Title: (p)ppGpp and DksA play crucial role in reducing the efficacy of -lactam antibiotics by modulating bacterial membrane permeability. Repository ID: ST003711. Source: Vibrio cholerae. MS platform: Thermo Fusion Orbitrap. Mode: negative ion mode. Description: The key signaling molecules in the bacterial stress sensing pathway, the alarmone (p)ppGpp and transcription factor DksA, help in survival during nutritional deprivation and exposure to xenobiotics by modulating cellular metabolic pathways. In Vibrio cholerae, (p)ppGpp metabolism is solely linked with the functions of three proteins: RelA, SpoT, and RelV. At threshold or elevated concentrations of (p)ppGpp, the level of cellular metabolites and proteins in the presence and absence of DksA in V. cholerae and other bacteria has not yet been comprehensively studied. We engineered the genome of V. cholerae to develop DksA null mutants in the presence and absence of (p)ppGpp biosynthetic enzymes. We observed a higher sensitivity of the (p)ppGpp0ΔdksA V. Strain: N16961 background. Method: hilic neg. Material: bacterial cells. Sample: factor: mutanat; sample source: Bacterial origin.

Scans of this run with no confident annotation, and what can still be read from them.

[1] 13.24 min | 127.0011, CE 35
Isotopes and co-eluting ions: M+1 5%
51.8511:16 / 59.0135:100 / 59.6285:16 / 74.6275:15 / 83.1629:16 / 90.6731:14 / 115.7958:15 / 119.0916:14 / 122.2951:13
Ion formula C3H4NaO4-; adduct and structure open. Another ion of the same compound would help confirm this. Some main peaks are unassigned, so the spectrum may be mixed.

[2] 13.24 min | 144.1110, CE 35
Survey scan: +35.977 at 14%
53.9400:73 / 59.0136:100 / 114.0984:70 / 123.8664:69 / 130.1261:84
Best ion formula, uncertain: C8H15O2-. What was isolated is the M+1 isotope of that ion.

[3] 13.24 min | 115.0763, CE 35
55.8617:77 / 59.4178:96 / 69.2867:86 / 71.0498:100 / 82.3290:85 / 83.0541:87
Best ion formula, uncertain: C6H11O2-. A better scan would help confirm this. Some main peaks are unassigned, so the spectrum may be mixed. The spectrum may be mixed.

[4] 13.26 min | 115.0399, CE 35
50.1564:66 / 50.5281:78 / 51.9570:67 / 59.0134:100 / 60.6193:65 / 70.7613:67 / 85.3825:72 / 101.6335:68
Ion formula C5H7O3-; adduct and structure open. A better scan would help confirm this. Some main peaks are unassigned, so the spectrum may be mixed. The spectrum may be mixed.

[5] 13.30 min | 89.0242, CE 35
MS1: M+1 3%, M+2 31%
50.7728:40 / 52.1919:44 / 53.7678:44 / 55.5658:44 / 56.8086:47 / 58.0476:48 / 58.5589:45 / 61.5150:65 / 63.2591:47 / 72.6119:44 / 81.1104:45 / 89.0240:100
Ion formula C3H5O3-; adduct and structure open. Possibly formed in the source. Some main peaks are unassigned, so the spectrum may be mixed.

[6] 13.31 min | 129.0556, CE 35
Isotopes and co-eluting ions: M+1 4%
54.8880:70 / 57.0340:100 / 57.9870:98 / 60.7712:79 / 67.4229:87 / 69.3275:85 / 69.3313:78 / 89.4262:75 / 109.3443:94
Ion formula C6H9O3-; adduct and structure open. A better scan would help confirm this. Some main peaks are unassigned, so the spectrum may be mixed.

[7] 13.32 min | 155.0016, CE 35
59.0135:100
Best ion formula, uncertain: C3H7O5S-. The call may need more than this one scan. Estimated probability 0.80.
Ranked candidates for C3H8O5S [M-H]-: 0.45 LLQ, O=S(=O)(O)CC(O)CO | 0.03 2,2-dihydroxypropane-1-sulfonic acid, CC(O)(O)CS(=O)(=O)O | 0.52 none of these
Fragment ions: 59.0135: C2H3O2-

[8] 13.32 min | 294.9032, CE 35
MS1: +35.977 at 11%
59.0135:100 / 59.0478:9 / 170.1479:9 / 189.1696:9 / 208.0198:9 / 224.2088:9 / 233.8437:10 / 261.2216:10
Likely salt cluster ion: C4H6O8ClK2-. A better scan would help confirm this. Estimated probability 0.94.

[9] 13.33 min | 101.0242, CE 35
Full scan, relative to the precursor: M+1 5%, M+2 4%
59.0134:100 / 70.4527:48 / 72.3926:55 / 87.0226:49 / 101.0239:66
Ion formula C4H5O3-; adduct and structure open. A better scan would help confirm this.

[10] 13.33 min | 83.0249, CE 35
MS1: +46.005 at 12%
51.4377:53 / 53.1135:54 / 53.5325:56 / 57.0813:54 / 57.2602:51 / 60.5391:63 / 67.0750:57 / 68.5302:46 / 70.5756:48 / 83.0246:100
Best ion formula, uncertain: C3H3N2O-. A better scan would help confirm this. Some main peaks are unassigned, so the spectrum may be mixed.

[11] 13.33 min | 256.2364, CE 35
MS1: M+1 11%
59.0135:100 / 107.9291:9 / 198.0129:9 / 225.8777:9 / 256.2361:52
Ion formula C16H31O2-; adduct and structure open. What was isolated is the M+1 isotope of that ion. Estimated probability 0.96.

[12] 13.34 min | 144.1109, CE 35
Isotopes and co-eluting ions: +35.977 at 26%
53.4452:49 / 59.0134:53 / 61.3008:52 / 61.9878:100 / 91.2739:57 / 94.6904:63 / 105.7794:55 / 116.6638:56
Best ion formula, uncertain: C8H15O2-. What was isolated is the M+1 isotope of that ion.

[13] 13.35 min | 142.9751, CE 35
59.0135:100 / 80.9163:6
Best ion formula, uncertain: C2H4ClO5-. Another ion of the same compound would help confirm this. Estimated probability 0.83. The spectrum may be mixed.

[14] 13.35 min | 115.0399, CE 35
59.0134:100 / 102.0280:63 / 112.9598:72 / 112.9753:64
Best ion formula, uncertain: C5H7O3-. Some main peaks are unassigned, so the spectrum may be mixed. The spectrum may be mixed.

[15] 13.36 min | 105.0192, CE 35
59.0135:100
Ion formula C3H5O4-; adduct and structure open. A better scan would help confirm this. Estimated probability 0.98.
Fragment ions: 59.0135: C2H3O2-

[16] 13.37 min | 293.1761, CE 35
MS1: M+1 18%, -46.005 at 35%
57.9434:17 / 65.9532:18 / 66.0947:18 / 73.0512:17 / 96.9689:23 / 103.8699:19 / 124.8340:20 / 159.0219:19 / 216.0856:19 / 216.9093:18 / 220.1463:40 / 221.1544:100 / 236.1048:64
Ion formula C17H25O4-; adduct and structure open. A better scan would help confirm this. Estimated probability 0.98.
Fragment ions: 220.1463: C14H20O2-• | 221.1544: C14H21O2- | 236.1048: C13H16O4-•

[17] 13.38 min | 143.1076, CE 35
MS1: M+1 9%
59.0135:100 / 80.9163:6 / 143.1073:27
C8H15O2-; most likely C8H16O2 as [M-H]-. No structure assigned. Estimated probability 0.83.
Ranked candidates for C8H16O2 [M-H]-: 0.25 Hexyl acetate, CCCCCCOC(C)=O | 0.75 none of these
Fragment ions: 59.0135: C2H3O2- | 143.1073: precursor

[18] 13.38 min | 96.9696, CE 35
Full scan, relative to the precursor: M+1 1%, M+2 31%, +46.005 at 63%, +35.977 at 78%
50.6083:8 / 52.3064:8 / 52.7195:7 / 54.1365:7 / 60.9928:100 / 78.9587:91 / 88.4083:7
CH2ClO3-; most likely CH3ClO3 as [M-H]-. No structure assigned. A better scan would help confirm this. Estimated probability 0.80.
Ranked candidates: 0.21 chloromethanetriol, OC(O)(O)Cl as [M-H]- | 0.05 Carbonic acid, O=C(O)O as [M+Cl]- | 0.74 none of these
Fragment ions: 60.9928: CHO3- | 78.9587: CClO2-

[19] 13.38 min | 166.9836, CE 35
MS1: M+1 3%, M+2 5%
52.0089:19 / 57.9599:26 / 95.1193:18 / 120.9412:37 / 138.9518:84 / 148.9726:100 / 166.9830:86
Likely inorganic or metal-containing ion. A better scan would help confirm this. Estimated probability 0.78.

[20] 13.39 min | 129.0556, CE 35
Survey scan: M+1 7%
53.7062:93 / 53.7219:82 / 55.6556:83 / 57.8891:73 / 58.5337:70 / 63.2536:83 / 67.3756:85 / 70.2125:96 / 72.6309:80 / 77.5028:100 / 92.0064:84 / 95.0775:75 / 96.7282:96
Best ion formula, uncertain: C6H9O3-. A better scan would help confirm this. Some main peaks are unassigned, so the spectrum may be mixed.

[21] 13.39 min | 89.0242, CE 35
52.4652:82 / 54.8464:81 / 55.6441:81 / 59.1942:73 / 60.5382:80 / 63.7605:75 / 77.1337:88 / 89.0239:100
Ion formula C3H5O3-; adduct and structure open. Possibly formed in the source. Some main peaks are unassigned, so the spectrum may be mixed.

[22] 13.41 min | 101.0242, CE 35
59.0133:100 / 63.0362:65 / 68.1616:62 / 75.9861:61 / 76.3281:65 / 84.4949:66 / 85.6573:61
Ion formula C4H5O3-; adduct and structure open. A better scan would help confirm this. Some main peaks are unassigned, so the spectrum may be mixed.

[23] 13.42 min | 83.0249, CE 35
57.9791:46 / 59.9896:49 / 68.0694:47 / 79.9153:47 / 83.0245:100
Best ion formula, uncertain: C3H3N2O-. A better scan would help confirm this. Some main peaks are unassigned, so the spectrum may be mixed.

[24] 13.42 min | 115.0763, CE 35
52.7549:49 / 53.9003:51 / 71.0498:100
C6H11O2-; most likely C6H12O2 as [M-H]-. No structure assigned. A better scan would help confirm this. Estimated probability 0.83. The spectrum may be mixed.
Ranked candidates for C6H12O2 [M-H]-: 0.05 3-methylpent-1-ene-2,3-diol, C=C(O)C(C)(O)CC | 0.04 Butyl acetate, CCCCOC(C)=O | 0.03 4-methylpent-1-ene-2,3-diol, C=C(O)C(O)C(C)C | 0.88 none of these
Fragment ions: 71.0498: C4H7O-

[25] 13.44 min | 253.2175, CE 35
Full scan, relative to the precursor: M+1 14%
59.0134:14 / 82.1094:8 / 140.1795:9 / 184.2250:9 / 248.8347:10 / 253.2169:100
Best ion formula, uncertain: C16H29O2-.
